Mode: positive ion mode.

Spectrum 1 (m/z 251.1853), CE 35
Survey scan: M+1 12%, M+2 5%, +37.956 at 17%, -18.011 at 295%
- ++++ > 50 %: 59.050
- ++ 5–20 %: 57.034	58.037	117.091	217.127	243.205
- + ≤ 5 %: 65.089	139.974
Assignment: Tentatively Tetrapropylene glycol, CC(O)COC(C)COC(C)COC(C)CO or a related isomer (C12H26O5, [M+H]+). Retention 80 s.
Candidates for C12H26O5 [M+H]+, with the chance of each: Tetrapropylene glycol, CC(O)COC(C)COC(C)COC(C)CO, p=0.38; CC(O)COCC(C)OC(C)COCC(C)O, p=0.07; 1-[2-[2-(2-hydroxypropoxy)propoxy]propoxy]propan-2-ol, CC(O)COCC(C)OCC(C)OCC(C)O, p=0.06; 3-[3-[3-(3-hydroxypropoxy)propoxy]propoxy]propan-1-ol, OCCCOCCCOCCCOCCCO, p=0.04; none of these, p=0.45
Assigned peaks: 57.034 C3H5O+ (loss of C9H22O4); 59.050 C3H7O+ (loss of C9H20O4); 117.091 C6H13O2+ (loss of C6H14O3)

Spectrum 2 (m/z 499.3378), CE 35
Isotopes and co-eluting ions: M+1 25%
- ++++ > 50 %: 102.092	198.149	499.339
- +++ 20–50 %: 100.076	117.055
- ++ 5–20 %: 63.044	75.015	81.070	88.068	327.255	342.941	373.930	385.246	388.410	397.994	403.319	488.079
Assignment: Formula candidates: C26H47N2O7+ (64% of fragment height). If C26H47N2O7+: assigned ions: 403.319 C21H43N2O5+, 327.255 C19H35O4+, 198.149 C11H20NO2+, 117.055 C5H9O3+, 102.092 C5H12NO+, 100.076 C5H10NO+, 81.070 C6H9+, 63.044 C2H7O2+. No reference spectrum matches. Retention 80 s.

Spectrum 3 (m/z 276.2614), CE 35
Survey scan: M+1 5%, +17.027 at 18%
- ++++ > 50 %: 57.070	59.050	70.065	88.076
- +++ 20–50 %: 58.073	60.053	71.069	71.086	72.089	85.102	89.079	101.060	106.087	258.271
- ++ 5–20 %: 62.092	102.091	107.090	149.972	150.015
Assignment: Formula: undetermined. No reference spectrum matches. Retention 80 s.

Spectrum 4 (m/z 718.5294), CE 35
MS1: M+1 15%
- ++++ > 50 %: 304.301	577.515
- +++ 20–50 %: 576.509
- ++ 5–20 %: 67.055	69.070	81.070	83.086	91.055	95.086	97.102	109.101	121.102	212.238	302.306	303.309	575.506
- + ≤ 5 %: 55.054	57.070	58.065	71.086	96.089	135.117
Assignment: Tentatively the lipid PE 34:2 (C39H74NO8P, [M+H]+). The selected precursor is its M+2 isotope peak. Retention 82 s.

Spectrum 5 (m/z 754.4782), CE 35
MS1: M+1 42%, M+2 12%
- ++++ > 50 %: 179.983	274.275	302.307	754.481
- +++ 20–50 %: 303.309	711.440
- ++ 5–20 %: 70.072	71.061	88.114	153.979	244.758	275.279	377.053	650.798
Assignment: Likely the lipid PE 34:2 (C39H74NO8P, [M+K]+). This ion alone may not settle the call. Retention 82 s.
Assigned peaks: 179.983 C2H8KNO4P+; 274.275 C16H36NO2+; 302.307 C18H40NO2+; 711.440 C37H69KO8P+ (loss of C2H5N); 754.481 C39H74KNO8P+ (precursor)

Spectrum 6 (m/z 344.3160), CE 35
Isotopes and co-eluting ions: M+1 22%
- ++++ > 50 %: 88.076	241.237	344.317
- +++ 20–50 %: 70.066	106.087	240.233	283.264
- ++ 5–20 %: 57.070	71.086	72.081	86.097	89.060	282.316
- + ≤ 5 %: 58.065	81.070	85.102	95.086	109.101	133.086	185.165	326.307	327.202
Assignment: Tentatively N,N-bis(2-hydroxyethyl)hexadecanamide, CCCCCCCCCCCCCCCC(=O)N(CCO)CCO or a related isomer (C20H41NO3, [M+H]+). Retention 82 s.
Candidates for C20H41NO3 [M+H]+, with the chance of each: N,N-bis(2-hydroxyethyl)hexadecanamide, CCCCCCCCCCCCCCCC(=O)N(CCO)CCO, p=0.52; none of these, p=0.48
Assigned peaks: 57.070 C4H9+; 70.066 C4H8N+; 71.086 C5H11+; 72.081 C4H10N+; 86.097 C5H12N+; 88.076 C4H10NO+; 106.087 C4H12NO2+; 240.233 C15H30NO+ (loss of C5H12O2); 282.316 C19H40N+ (loss of CH2O3); 283.264 C18H35O2+ (loss of C2H7NO); 344.317 C20H42NO3+ (precursor)

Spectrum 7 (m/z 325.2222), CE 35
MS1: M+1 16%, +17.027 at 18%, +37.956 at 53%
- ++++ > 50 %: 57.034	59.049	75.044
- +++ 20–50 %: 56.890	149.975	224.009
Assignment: Tentative composition C15H33O7+. Retention 82 s.
Candidates for C15H32O7 [M+H]+, with the chance of each: CC(O)COC(C)COC(CO)COC(C)COC(C)CO (in silico), p=0.12; CC(O)COC(C)COCC(O)COC(C)COC(C)CO, p=0.03; none of these, p=0.85
Assigned peaks: 57.034 C3H5O+; 59.049 C3H7O+; 75.044 C3H7O2+

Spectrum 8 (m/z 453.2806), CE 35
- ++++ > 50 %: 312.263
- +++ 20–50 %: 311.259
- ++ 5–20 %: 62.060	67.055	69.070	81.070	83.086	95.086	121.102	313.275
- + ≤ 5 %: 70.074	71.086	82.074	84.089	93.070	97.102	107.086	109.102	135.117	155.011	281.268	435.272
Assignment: Composition C21H43NO7P+; not identified further. The selected precursor is its M+1 isotope peak. Retention 83 s.

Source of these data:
Species: Vibrio cholerae
MS platform: Thermo Fusion Orbitrap
Study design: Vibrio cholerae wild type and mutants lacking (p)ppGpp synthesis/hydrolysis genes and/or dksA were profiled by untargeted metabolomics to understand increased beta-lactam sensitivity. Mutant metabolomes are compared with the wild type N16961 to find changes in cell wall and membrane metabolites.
Method: hilic pos
Material: bacterial cells
Strain: N16961 background
Dataset: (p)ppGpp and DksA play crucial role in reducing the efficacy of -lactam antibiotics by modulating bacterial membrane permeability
